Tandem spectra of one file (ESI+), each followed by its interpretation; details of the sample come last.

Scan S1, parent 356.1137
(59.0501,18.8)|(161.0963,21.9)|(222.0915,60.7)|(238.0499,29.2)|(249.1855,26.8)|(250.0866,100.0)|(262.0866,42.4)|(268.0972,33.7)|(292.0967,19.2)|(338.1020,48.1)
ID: Formula: undetermined. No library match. Retention 29.4 min.

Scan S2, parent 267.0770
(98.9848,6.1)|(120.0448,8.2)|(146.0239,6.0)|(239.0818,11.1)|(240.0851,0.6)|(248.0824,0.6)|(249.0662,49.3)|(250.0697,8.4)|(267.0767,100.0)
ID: Formula: undetermined. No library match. Retention 29.4 min.

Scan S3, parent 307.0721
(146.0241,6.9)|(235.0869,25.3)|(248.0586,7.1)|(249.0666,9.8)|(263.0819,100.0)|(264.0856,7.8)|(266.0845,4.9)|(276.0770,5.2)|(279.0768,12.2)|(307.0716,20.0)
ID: Formula: undetermined. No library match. Retention 29.4 min.

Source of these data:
Sample origin: Aspergillus terreus
Acquired on: Q Exactive
Study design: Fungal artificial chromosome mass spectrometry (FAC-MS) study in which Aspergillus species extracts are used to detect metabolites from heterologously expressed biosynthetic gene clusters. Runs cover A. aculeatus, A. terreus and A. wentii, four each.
Data set: FAC-MS A terreus
Accession: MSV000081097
